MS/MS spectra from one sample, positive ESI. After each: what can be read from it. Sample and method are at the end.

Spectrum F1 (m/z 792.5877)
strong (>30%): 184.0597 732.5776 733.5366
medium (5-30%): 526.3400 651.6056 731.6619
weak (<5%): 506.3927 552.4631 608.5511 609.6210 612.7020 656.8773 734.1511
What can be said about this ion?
Probably PC 38:4, C46H84NO8P, as [M+H-H2O]+. Retention time: 1183 s.

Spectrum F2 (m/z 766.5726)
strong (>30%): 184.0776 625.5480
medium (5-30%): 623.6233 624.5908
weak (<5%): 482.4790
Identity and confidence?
Composition C44H81NO7P+; not identified further. Some main peaks are unassigned, so the spectrum may be mixed. Retention time: 1109 s.

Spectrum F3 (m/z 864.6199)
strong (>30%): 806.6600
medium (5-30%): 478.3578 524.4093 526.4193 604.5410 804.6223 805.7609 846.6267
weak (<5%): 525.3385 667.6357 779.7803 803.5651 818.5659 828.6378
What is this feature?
Best ion formula, uncertain: C46H90NO11S+. A better scan would help confirm this. Some main peaks are unassigned, so the spectrum may be mixed. Retention time: 1026 s.

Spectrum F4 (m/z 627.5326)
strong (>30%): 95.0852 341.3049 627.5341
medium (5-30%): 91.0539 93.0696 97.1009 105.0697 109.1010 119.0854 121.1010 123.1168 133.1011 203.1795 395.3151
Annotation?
Best ion formula, uncertain: C41H71O4+. Retention time: 1022 s.
Peaks: 627.5341: C41H71O4+ precursor | 395.3151: C24H43O4+ | 341.3049: C21H41O3+ | 203.1795: C15H23+ | 133.1011: C10H13+ | 123.1168: C9H15+ | 121.1010: C9H13+ | 119.0854: C9H11+ | 109.1010: C8H13+ | 105.0697: C8H9+ | 97.1009: C7H13+ | 95.0852: C7H11+ | 93.0696: C7H9+ | 91.0539: C7H7+

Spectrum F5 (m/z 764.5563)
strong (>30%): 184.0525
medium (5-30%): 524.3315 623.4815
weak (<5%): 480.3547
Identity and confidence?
Probably PC 36:4, C44H80NO8P, as [M+H-H2O]+. Retention time: 1090 s.
Peaks: 623.4815: C37H68O5P+

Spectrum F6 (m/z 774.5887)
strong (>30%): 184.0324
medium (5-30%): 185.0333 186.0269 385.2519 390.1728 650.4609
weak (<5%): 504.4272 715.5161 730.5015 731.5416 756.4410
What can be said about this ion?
Best ion formula, uncertain: C46H80NO8+. A better scan would help confirm this. Retention time: 1188 s.

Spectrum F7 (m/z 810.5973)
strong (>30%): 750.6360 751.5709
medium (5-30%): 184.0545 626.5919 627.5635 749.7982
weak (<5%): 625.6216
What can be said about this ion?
Composition C46H85NO8P+; not identified further. Some main peaks are unassigned, so the spectrum may be mixed. Retention time: 1247 s.

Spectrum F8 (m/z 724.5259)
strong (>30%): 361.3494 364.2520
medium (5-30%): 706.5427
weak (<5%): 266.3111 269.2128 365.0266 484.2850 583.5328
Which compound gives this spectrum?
Composition C41H75NO7P+; not identified further. A better scan would help confirm this. Retention time: 1198 s.

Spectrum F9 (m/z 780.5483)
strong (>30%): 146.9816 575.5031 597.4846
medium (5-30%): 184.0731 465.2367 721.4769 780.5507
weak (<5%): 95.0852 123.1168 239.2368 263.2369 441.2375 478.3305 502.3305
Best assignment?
Likely formula C42H80NO8P ([M+Na]+, ion C42H80NNaO8P+). Retention time: 1131 s.
Peaks: 780.5507: C42H80NNaO8P+ precursor | 721.4769: C39H71NaO8P+ (loss of C3H9N) | 465.2367: C23H39NaO6P+ | 146.9816: C2H5NaO4P+

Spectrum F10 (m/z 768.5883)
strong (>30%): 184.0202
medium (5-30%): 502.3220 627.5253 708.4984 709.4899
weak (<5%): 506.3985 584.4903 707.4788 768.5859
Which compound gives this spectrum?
Best ion formula, uncertain: C44H83NO7P+. A better scan would help confirm this. Some main peaks are unassigned, so the spectrum may be mixed. Retention time: 1200 s.

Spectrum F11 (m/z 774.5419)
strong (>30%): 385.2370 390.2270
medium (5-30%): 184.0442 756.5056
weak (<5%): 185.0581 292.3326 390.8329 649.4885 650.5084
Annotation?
Composition C45H77NO7P+; not identified further. A better scan would help confirm this. Retention time: 1178 s.

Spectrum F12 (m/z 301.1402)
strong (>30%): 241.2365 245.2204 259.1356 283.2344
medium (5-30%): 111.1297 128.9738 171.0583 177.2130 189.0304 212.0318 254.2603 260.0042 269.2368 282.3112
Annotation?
Best ion formula, uncertain: C16H22NaO4+. A better scan would help confirm this. Retention time: 1069 s.

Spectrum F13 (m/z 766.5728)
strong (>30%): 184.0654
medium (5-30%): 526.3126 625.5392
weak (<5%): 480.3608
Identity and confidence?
Probably PC 36:3, C44H82NO8P, as [M+H-H2O]+. Retention time: 1163 s.

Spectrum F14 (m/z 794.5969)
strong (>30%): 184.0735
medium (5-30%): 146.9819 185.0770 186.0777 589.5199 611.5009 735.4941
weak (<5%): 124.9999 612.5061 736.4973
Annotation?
A weak lead: PC O-38:6, C46H82NO7P, [M+H]+. What was isolated is the M+2 isotope of that ion. Retention time: 1179 s.

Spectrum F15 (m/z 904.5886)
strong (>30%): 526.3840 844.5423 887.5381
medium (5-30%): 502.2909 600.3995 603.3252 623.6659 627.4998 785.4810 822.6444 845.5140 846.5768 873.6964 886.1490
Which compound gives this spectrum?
Best ion formula, uncertain: C47H87NO13P+. Retention time: 1020 s.
Peaks: 845.5140: C44H78O13P+ (loss of C3H9N) | 844.5423: C45H81O12P+• | 785.4810: C41H72NO11P+• | 627.4998: C40H67O5+ | 526.3840: C26H57NO7P+ | 502.2909: C25H45NO7P+

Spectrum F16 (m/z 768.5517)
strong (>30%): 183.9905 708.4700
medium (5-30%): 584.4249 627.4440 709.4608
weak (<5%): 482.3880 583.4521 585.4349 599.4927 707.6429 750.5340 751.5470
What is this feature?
Best ion formula, uncertain: C43H79NO8P+. A better scan would help confirm this. Retention time: 1055 s.

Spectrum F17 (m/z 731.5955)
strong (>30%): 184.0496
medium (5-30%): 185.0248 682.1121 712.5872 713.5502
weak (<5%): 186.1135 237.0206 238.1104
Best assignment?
A weak lead: SM 36:2;O2, C41H81N2O6P, [M+H]+. What was isolated is the M+2 isotope of that ion. Retention time: 1103 s.

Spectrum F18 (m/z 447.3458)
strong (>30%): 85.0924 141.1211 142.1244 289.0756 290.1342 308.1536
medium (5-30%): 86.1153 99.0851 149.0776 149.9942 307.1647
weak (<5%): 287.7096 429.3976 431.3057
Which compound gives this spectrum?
Best ion formula, uncertain: C28H47O4+. A better scan would help confirm this. Some main peaks are unassigned, so the spectrum may be mixed. Retention time: 1005 s.

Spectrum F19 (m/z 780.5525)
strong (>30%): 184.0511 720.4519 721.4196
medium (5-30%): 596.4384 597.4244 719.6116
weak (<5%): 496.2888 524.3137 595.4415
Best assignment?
Best ion formula, uncertain: C44H79NO8P+. Likely class: Glycerophospholipids. Retention time: 1052 s.
Peaks: 184.0511: C12H8O2+•

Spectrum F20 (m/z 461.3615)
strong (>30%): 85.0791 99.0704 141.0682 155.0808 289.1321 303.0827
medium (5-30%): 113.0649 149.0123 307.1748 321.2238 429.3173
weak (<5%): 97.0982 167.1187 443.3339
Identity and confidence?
Composition C29H49O4+; not identified further. A better scan would help confirm this. Some main peaks are unassigned, so the spectrum may be mixed. Retention time: 999 s.

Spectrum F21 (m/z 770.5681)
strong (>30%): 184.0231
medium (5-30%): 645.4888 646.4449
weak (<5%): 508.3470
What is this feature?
Probably PE 38:3, C43H80NO8P, as [M+H]+. A better scan would help confirm this. Retention time: 1077 s.
Peaks: 646.4449: C34H65NO8P+ | 184.0231: C7H6NO5+

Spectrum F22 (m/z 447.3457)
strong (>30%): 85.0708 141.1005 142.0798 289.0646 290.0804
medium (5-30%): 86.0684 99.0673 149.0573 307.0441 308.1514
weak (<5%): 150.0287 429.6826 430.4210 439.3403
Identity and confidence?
Best ion formula, uncertain: C28H47O4+. A better scan would help confirm this. Some main peaks are unassigned, so the spectrum may be mixed. Retention time: 1071 s.

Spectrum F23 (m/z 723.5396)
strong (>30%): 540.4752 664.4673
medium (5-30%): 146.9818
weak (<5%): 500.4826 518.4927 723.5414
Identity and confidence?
A weak lead: SM 34:2;O2, C39H77N2O6P, [M+Na]+. Retention time: 974 s.
Peaks: 723.5414: C39H77N2NaO6P+ precursor | 664.4673: C36H68NNaO6P+ (loss of C3H9N) | 146.9818: C2H5NaO4P+

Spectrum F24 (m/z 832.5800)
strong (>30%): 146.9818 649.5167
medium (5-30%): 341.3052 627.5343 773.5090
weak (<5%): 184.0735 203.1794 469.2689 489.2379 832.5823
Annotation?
A weak lead: PC 38:4, C46H84NO8P, [M+Na]+. Retention time: 1235 s.
Peaks: 832.5823: C46H84NNaO8P+ precursor | 773.5090: C43H75NaO8P+ (loss of C3H9N) | 489.2379: C25H39NaO6P+ | 341.3052: C21H41O3+ | 146.9818: C2H5NaO4P+

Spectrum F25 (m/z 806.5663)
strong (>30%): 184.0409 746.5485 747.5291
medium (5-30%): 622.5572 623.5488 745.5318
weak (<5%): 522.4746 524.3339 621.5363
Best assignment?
Best ion formula, uncertain: C46H81NO8P+. A better scan would help confirm this. Retention time: 1048 s.
Peaks: 747.5291: C44H76O7P+ (loss of C2H5NO) | 746.5485: C44H77NO6P+ (loss of C2H4O2) | 622.5572: C42H72NO2+

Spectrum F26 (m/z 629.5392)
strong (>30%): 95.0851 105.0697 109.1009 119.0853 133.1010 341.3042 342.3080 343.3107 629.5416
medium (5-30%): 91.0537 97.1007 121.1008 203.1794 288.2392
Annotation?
Best ion formula, uncertain: C41H71O4+. Likely class: Glycerolipids. What was isolated is the M+2 isotope of that ion. Retention time: 1018 s.

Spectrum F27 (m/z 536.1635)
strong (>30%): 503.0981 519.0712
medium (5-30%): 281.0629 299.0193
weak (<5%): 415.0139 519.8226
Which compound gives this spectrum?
Likely siloxane background ion. A better scan would help confirm this. Retention time: 1108 s.

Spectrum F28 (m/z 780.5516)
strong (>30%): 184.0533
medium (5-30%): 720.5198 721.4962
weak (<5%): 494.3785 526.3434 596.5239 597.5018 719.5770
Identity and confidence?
Best ion formula, uncertain: C44H79NO8P+. A better scan would help confirm this. Retention time: 1011 s.

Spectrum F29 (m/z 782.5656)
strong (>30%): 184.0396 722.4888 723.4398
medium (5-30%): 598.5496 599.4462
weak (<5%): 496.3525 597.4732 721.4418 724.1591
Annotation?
Best ion formula, uncertain: C44H81NO8P+. A better scan would help confirm this. Retention time: 1132 s.
Peaks: 722.4888: C41H71O8P+• | 184.0396: C11H6NO2+

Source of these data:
Organism or sample type: Homo sapiens
Sample: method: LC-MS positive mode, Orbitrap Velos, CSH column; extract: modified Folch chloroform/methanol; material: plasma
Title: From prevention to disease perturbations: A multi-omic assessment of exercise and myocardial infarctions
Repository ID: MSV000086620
